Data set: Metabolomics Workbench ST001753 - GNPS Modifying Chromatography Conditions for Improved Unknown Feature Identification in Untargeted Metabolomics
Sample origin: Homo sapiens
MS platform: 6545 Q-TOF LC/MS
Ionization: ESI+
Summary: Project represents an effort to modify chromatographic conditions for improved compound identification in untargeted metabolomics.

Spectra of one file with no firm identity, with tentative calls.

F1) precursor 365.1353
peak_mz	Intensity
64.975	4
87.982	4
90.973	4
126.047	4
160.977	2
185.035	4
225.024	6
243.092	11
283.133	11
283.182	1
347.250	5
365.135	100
Ion formula probably C20H22NaO5+.

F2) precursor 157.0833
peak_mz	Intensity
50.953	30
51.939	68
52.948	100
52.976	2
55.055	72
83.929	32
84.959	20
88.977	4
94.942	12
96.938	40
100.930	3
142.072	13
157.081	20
Reads as inorganic or metal-containing ion. (p = 0.80)

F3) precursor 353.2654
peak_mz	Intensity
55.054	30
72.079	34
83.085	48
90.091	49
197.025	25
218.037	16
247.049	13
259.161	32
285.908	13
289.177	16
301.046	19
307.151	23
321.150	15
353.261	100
By mass alone: 90.091 C4H12NO+, 83.085 C6H11+, 55.054 C4H7+.

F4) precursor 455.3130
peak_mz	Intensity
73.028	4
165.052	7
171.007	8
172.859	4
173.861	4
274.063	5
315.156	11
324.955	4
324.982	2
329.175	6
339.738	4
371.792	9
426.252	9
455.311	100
Ion formula probably C27H44NaO4+.

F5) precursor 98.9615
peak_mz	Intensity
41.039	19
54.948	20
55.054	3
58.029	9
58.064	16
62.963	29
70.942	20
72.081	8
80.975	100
Reads as inorganic or metal-containing ion. (p = 0.80)

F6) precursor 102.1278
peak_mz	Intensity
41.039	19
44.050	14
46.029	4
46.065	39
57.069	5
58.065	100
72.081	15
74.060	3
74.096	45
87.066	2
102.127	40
Likely Triethylamine, CCN(CC)CC (C6H15N, [M+H]+). Class: Organonitrogen compounds. (p = 0.80).
Peak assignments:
- m/z 41.039 C3H5+ (C3H11N lost)
- m/z 44.050 C2H6N+ (C4H10 lost)
- m/z 46.065 C2H8N+ (C4H8 lost)
- m/z 57.069 C4H9+ (C2H7N lost)
- m/z 58.065 C3H8N+ (C3H8 lost)
- m/z 72.081 C4H10N+ (C2H6 lost)
- m/z 74.096 C4H12N+ (C2H4 lost)
- m/z 102.127 C6H16N+ precursor
Candidates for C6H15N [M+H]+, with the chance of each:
- Triethylamine, CCN(CC)CC 80%
- none of these 20%

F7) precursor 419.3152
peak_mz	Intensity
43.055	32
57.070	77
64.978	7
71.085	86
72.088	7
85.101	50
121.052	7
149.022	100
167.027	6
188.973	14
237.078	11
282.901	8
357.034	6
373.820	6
Tentatively Diisononyl phthalate, CC(C)CCCCCCOC(=O)c1ccccc1C(=O)OCCCCCCC(C)C or a related isomer (C26H42O4, [M+H]+). Class: Benzene and substituted derivatives. (p = 0.68).
Peak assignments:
- m/z 43.055 C3H7+
- m/z 57.070 C4H9+
- m/z 71.085 C5H11+
- m/z 85.101 C6H13+
- m/z 149.022 C8H5O3+
Candidates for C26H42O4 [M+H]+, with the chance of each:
- Diisononyl phthalate, CC(C)CCCCCCOC(=O)c1ccccc1C(=O)OCCCCCCC(C)C 68%
- Bis(3,5,5-trimethylhexyl) phthalate, CC(CCOC(=O)c1ccccc1C(=O)OCCC(C)CC(C)(C)C)CC(C)(C)C 8%
- none of these 24%

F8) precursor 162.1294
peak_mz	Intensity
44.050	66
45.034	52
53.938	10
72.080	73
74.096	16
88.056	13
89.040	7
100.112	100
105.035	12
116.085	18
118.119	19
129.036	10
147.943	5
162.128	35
By mass alone: 100.112 C6H14N+, 74.096 C4H12N+, 72.080 C4H10N+, 44.050 C2H6N+.

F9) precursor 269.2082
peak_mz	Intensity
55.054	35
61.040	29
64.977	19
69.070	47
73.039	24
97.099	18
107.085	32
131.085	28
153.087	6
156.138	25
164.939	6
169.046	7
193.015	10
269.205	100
By mass alone: 69.070 C5H9+, 55.054 C4H7+.

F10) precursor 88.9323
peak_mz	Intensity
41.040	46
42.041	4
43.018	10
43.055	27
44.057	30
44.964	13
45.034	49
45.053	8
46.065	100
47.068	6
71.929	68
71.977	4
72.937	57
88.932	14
Likely iron adduct ion: FeHO2+. (p = 0.97)

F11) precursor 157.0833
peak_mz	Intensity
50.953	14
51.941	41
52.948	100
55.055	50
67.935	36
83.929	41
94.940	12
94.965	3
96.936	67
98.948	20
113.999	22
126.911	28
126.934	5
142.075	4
Reads as inorganic or metal-containing ion. (p = 0.80)

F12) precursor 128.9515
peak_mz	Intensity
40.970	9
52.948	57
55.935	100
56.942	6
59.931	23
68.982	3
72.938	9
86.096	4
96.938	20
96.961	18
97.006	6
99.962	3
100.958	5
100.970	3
Reads as inorganic or metal-containing ion. (p = 0.80)

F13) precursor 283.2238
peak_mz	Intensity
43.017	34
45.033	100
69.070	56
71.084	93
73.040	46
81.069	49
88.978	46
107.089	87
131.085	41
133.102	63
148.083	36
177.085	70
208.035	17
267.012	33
By mass alone: 81.069 C6H9+, 73.040 C2H5N2O+, 69.070 C5H9+, 45.033 C2H5O+, 43.017 C2H3O+.

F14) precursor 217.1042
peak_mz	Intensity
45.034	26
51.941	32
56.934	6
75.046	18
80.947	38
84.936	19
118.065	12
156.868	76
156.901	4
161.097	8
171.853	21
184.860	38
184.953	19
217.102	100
By mass alone: 118.065 C8H8N+, 45.034 C2H5O+.

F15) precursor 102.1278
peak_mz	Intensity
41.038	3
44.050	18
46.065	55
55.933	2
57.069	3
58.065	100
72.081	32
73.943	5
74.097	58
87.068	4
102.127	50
Likely Triethylamine, CCN(CC)CC (C6H15N, [M+H]+). Class: Organonitrogen compounds. (p = 0.80).
Peak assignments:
- m/z 44.050 C2H6N+ (C4H10 lost)
- m/z 46.065 C2H8N+ (C4H8 lost)
- m/z 58.065 C3H8N+ (C3H8 lost)
- m/z 72.081 C4H10N+ (C2H6 lost)
- m/z 74.097 C4H12N+ (C2H4 lost)
- m/z 102.127 C6H16N+ precursor
Candidates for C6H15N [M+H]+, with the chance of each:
- Triethylamine, CCN(CC)CC 80%
- none of these 20%

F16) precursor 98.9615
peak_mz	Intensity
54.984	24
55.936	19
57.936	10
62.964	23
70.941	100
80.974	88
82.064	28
Reads as inorganic or metal-containing ion. (p = 0.80)

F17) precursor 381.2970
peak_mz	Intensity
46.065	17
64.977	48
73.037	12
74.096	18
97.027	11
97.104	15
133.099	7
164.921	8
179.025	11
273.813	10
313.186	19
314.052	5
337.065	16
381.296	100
By mass alone: 74.096 C4H12N+, 46.065 C2H8N+.

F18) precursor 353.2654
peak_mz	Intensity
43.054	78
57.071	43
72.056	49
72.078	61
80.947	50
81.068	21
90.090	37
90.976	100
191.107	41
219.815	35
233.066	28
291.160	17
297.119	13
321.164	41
By mass alone: 90.090 C4H12NO+, 57.071 C4H9+, 43.054 C3H7+.

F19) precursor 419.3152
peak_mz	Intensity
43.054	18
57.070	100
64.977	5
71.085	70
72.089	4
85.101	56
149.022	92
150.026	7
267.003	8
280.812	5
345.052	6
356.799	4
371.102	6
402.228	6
Ion formula probably C26H43O4+. The call may need more than this one scan. (p = 0.77).
Peak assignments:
- m/z 43.054 C3H7+
- m/z 57.070 C4H9+
- m/z 71.085 C5H11+
- m/z 85.101 C6H13+

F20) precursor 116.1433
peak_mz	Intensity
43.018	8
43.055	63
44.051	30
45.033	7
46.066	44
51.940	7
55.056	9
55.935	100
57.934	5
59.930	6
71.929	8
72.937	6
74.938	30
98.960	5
Likely formula C7H17N ([M+H]+, ion C7H18N+).

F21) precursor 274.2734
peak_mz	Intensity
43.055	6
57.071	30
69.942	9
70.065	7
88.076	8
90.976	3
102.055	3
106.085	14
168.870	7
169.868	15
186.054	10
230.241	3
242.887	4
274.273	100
Tentatively Lauryldiethanolamine, CCCCCCCCCCCCN(CCO)CCO or a related isomer (C16H35NO2, [M+H]+).

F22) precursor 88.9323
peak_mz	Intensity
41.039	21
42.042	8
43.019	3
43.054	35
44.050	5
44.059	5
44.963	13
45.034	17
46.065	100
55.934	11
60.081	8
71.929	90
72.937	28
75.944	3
Likely iron adduct ion: FeHO2+. (p = 0.97)

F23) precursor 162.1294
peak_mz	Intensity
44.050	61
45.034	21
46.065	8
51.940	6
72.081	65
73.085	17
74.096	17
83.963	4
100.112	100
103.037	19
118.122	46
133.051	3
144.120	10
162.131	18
By mass alone: 100.112 C6H14N+, 74.096 C4H12N+, 72.081 C4H10N+, 46.065 C2H8N+, 44.050 C2H6N+.

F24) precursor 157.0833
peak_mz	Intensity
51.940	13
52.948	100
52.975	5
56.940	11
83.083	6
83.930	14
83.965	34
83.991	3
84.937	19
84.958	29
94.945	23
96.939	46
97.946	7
Reads as inorganic or metal-containing ion. (p = 0.80)

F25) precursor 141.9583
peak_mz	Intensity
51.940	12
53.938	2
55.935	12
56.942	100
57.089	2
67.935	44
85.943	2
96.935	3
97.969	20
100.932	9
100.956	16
Reads as inorganic or metal-containing ion. (p = 0.80)

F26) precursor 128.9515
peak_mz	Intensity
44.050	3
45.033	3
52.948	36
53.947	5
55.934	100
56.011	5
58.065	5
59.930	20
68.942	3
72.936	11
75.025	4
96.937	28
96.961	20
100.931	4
Reads as inorganic or metal-containing ion. (p = 0.80)

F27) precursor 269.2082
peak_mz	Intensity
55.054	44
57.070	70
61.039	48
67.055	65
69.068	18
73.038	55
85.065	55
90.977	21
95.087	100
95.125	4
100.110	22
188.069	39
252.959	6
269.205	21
By mass alone: 67.055 C5H7+, 57.070 C4H9+, 55.054 C4H7+.

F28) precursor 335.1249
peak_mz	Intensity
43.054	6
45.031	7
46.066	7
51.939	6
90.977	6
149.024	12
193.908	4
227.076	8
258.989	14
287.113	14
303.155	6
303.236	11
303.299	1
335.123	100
By mass alone: 46.066 C2H8N+, 43.054 C3H7+.

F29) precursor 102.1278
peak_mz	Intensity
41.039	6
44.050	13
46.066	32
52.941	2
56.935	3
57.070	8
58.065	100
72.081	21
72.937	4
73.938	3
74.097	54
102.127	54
Likely Triethylamine, CCN(CC)CC (C6H15N, [M+H]+). (p = 0.80).
Peak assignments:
- m/z 41.039 C3H5+ (C3H11N lost)
- m/z 44.050 C2H6N+ (C4H10 lost)
- m/z 46.066 C2H8N+ (C4H8 lost)
- m/z 57.070 C4H9+ (C2H7N lost)
- m/z 58.065 C3H8N+ (C3H8 lost)
- m/z 72.081 C4H10N+ (C2H6 lost)
- m/z 74.097 C4H12N+ (C2H4 lost)
- m/z 102.127 C6H16N+ precursor
Candidates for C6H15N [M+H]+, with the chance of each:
- Triethylamine, CCN(CC)CC 80%
- none of these 20%
